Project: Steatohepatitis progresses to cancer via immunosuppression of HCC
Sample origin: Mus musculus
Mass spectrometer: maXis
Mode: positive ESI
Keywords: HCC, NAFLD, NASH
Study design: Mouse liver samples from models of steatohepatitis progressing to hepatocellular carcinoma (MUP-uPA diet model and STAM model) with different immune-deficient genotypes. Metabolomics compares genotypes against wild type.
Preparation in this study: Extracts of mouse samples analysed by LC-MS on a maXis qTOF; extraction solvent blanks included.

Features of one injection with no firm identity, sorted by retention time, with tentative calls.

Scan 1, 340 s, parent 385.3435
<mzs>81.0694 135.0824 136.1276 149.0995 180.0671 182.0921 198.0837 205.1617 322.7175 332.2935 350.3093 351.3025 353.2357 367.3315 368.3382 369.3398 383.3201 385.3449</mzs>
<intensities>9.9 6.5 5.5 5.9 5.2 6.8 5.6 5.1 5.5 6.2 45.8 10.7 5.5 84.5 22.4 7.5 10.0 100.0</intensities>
<annotation>"C6H9+" "C9H11O+" "" "" "" "" "" "" "" "C22H38NO+ (loss of 2 H2O + NH3)" "C22H40NO2+ (loss of H2O + NH3)" "C21H39N2O2+ (loss of CH6O)" "" "C22H43N2O2+ (loss of H2O)" "" "" "" "C22H45N2O3+ (precursor)"</annotation>
-> Ion formula probably C22H45N2O3+. Estimated probability 0.69.

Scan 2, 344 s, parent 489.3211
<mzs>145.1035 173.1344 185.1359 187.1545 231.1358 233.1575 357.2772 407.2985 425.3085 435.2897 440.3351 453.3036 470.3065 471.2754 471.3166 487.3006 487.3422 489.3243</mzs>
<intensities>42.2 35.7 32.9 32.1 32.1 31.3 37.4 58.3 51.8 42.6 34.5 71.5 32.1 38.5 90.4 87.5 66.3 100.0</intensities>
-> Ion formula probably C29H45O6+.

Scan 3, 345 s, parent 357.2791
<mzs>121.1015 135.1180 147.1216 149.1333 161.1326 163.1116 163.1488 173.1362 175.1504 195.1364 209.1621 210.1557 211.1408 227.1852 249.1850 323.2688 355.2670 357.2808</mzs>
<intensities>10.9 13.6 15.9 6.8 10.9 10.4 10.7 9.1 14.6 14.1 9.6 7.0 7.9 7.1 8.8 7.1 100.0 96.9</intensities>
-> Ion formula probably C24H37O2+.

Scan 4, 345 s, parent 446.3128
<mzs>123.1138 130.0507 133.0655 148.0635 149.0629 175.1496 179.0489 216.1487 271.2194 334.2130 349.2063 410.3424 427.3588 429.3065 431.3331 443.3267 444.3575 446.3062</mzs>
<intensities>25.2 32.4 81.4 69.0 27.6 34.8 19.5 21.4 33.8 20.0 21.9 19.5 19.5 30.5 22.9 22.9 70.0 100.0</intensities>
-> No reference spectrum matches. No formula scored well. By mass alone: 130.0507 C5H8NO3+.

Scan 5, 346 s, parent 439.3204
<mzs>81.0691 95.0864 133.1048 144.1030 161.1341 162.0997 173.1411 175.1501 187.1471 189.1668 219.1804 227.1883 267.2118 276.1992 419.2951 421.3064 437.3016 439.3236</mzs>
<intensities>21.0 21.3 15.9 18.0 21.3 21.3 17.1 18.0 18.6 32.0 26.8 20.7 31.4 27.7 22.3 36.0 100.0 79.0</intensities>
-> Ion formula probably C29H43O3+. A better scan would help confirm this.

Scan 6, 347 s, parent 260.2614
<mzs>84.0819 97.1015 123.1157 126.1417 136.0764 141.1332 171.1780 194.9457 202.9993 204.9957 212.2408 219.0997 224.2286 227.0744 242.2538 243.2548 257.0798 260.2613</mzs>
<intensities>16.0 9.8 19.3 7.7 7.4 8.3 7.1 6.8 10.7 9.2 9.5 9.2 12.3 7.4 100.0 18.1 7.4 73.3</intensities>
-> Ion formula probably C15H34NO2+. A better scan would help confirm this.

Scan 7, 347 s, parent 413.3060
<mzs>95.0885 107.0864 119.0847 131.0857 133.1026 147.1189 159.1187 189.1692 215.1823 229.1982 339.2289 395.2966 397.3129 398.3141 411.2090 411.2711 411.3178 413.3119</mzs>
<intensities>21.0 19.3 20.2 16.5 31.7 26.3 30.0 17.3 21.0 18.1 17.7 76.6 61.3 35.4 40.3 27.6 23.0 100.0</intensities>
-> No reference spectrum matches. No formula scored well. Neutral losses: H2O to 395.2966. By mass alone: 133.1026 C10H13+, 107.0864 C8H11+.

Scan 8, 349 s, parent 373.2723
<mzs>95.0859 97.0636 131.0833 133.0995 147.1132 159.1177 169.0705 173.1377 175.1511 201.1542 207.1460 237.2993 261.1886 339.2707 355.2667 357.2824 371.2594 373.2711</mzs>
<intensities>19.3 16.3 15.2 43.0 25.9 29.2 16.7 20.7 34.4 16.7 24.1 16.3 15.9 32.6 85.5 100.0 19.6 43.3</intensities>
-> Composition C24H37O3+; not identified further. A better scan would help confirm this. Some main peaks are unassigned, so the spectrum may be mixed.

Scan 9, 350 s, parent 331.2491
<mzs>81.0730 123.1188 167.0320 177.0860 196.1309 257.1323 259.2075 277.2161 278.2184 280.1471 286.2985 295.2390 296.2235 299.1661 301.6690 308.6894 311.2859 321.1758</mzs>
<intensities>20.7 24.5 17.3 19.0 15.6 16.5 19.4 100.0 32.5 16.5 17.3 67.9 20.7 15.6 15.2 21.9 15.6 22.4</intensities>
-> Ion formula probably C18H35O5+. A better scan would help confirm this. Some main peaks are unassigned, so the spectrum may be mixed.

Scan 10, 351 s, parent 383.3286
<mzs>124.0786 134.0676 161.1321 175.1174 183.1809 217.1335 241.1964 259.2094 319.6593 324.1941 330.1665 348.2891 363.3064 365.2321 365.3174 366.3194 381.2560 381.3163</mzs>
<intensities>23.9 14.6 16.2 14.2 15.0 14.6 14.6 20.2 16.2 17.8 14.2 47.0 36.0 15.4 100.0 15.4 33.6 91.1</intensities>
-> Ion formula probably C22H43N2O3+. A better scan would help confirm this. Some main peaks are unassigned, so the spectrum may be mixed.

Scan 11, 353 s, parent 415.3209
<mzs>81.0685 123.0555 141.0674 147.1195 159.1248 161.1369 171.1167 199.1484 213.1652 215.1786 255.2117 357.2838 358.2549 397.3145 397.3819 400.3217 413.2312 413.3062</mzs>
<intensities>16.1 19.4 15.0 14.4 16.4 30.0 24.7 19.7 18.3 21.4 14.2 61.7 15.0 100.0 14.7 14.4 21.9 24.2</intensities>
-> Composition C27H43O3+; not identified further.

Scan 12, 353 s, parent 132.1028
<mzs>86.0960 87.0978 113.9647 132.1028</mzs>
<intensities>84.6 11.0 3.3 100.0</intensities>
<annotation>"C5H12N+ (loss of CH2O2)" "" "" "C6H14NO2+ (precursor)"</annotation>
-> Tentatively Leucine, CC(C)CC(N)C(=O)O or a related isomer (C6H13NO2, [M+H]+). Estimated probability 0.61.
Structure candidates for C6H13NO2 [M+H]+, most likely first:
- Leucine, CC(C)CC(N)C(=O)O, p=61%
- Isoleucine, CCC(C)C(N)C(=O)O, p=7%
- none of these, p=32%

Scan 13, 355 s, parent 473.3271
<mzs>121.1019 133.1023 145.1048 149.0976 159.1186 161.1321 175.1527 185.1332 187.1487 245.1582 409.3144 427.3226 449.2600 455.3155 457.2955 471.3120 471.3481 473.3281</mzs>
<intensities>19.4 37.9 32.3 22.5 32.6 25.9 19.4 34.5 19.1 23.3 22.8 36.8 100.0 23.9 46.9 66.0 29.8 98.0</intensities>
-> Ion formula probably C29H45O5+.

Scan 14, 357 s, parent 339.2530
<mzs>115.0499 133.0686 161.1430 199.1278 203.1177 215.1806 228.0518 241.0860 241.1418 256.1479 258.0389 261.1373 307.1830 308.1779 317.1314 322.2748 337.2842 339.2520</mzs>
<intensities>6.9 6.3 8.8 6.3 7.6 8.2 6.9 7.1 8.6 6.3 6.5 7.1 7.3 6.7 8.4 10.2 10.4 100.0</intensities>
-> Ion formula probably C20H35O4+. A better scan would help confirm this.

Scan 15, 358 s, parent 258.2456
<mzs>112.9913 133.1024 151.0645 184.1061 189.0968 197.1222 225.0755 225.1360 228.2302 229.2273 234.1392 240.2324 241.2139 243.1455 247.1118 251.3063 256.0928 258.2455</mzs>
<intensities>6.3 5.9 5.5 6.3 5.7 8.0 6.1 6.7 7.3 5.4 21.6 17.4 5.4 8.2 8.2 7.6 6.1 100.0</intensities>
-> Ion formula probably C15H32NO2+. A better scan would help confirm this.

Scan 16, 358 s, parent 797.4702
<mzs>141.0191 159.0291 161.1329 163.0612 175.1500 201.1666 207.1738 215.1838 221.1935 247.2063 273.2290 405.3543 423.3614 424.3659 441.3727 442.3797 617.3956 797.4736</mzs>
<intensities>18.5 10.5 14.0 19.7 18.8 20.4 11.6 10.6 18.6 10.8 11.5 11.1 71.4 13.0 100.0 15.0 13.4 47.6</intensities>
<annotation>"C6H5O4+" "C6H7O5+" "C12H17+" "C6H11O5+" "C13H19+" "" "C14H23O+" "" "" "C17H27O+" "" "C30H45+" "C30H47O+" "" "C30H49O2+" "" "C32H57O11+ (loss of C10H12O3)" "C42H69O14+ (precursor)"</annotation>
-> Tentatively Soyasaponin III, CC1(C)CC(O)C2(C)CCC3(C)C(=CCC4C5(C)CCC(OC6OC(C(=O)O)C(O)C(O)C6OC6OC(CO)C(O)C(O)C6O)C(C)(CO)C5CCC43C)C2C1 or a related isomer (C42H68O14, [M+H]+). Estimated probability 0.51.
Structure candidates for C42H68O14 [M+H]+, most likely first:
- Soyasaponin III, CC1(C)CC(O)C2(C)CCC3(C)C(=CCC4C5(C)CCC(OC6OC(C(=O)O)C(O)C(O)C6OC6OC(CO)C(O)C(O)C6O)C(C)(CO)C5CCC43C)C2C1, p=38%
- CC1(C)CC2C3=CCC4C5(C)CCC(OC6OC(C(=O)O)C(O)C(O)C6OC6OC(CO)C(O)C(O)C6O)C(C)(CO)C5CCC4(C)C3(C)CCC2(C)CC1O, p=13%
- none of these, p=49%

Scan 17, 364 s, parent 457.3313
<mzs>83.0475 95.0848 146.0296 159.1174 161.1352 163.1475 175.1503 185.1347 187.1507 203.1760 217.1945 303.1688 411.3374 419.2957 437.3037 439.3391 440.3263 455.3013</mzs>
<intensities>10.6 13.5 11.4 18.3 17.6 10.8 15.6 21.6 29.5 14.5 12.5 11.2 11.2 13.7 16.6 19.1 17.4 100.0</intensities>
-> Ion formula probably C29H45O4+. Some main peaks are unassigned, so the spectrum may be mixed.

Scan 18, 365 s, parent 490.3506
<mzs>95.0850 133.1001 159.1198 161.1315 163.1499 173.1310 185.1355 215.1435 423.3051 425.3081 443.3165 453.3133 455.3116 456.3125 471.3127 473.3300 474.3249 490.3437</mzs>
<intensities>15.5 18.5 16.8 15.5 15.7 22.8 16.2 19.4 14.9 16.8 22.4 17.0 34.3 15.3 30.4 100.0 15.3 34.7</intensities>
<annotation>"C7H11+" "" "" "" "C12H19+" "" "" "C15H19O+" "" "C28H41O3+ (loss of CH7NO2)" "C28H43O4+ (loss of CH5NO)" "" "" "" "" "C29H45O5+ (loss of NH3)" "C28H44NO5+ (loss of CH4)" ""</annotation>
-> Ion formula probably C29H48NO5+. A better scan would help confirm this. Estimated probability 0.81.

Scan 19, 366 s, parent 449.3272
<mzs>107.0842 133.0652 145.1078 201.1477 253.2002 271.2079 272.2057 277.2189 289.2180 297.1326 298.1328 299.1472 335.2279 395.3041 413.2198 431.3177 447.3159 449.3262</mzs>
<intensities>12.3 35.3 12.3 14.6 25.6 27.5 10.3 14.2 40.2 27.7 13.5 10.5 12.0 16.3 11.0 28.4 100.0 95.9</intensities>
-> Ion formula probably C27H45O5+.

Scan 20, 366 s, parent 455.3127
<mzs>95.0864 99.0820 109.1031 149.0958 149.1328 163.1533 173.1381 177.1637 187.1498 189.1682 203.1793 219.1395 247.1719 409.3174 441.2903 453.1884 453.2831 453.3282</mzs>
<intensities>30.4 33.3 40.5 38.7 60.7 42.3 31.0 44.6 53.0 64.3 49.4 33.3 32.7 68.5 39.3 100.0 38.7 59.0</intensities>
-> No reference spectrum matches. No formula scored well. By mass alone: 109.1031 C8H13+, 99.0820 C6H11O+, 95.0864 C7H11+.

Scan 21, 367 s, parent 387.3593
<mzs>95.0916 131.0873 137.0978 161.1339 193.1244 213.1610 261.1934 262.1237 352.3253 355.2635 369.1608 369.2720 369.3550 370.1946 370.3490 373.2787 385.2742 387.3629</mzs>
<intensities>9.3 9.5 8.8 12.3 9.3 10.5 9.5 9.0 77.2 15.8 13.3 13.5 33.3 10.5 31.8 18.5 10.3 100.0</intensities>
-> Ion formula probably C22H47N2O3+. A better scan would help confirm this.

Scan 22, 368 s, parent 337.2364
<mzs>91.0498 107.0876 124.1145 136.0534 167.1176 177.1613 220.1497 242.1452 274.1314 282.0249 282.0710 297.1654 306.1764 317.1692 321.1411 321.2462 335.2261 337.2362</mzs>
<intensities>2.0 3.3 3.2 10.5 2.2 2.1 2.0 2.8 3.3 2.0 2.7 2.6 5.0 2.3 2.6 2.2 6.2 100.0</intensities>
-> Composition C18H34NaO4+; not identified further. This ion alone may not settle the call.

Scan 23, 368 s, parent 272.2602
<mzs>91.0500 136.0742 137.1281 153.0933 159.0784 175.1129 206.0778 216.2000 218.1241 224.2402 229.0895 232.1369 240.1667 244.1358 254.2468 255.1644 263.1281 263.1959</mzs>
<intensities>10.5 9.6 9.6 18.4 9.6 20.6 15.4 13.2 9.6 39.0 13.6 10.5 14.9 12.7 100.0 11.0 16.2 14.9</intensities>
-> Ion formula probably C16H34NO2+. Some main peaks are unassigned, so the spectrum may be mixed.

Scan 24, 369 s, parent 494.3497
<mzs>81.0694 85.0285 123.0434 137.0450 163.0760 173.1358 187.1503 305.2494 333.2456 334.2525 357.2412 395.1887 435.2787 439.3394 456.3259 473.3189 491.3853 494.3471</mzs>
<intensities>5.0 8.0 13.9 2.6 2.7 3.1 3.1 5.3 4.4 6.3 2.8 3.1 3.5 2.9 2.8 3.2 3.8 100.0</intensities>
<annotation>"C6H9+" "C4H5O2+" "C7H7O2+" "C4H9O5+" "C10H11O2+" "" "C14H19+" "C20H33O2+ (loss of C8H15NO4)" "C21H33O3+ (loss of C7H15NO3)" "" "" "" "C25H39O6+ (loss of C3H9N)" "" "" "" "" "C28H48NO6+ (precursor)"</annotation>
-> Ion formula probably C28H48NO6+. A better scan would help confirm this. Estimated probability 0.85.

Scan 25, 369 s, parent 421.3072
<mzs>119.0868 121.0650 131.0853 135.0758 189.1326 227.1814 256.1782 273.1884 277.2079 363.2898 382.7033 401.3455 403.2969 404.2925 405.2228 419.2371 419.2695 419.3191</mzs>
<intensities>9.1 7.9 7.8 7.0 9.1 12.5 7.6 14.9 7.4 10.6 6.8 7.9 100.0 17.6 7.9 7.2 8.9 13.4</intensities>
<annotation>"C9H11+" "C8H9O+" "C10H11+" "C4H11N2O3+" "" "C17H23+ (loss of C7H18N2O4)" "" "C18H25O2+ (loss of C6H16N2O2)" "" "C23H39O3+ (loss of CH2N2O)" "" "" "C24H39N2O3+ (loss of H2O)" "" "" "" "" ""</annotation>
-> Ion formula probably C24H41N2O4+. Estimated probability 0.70.
Structure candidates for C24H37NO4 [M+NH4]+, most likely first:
- Edifolone, CC12CCC3C(CC=C4CC5(CCC43CCN)OCCO5)C1CCC21OCCO1, p=10%
- none of these, p=90%
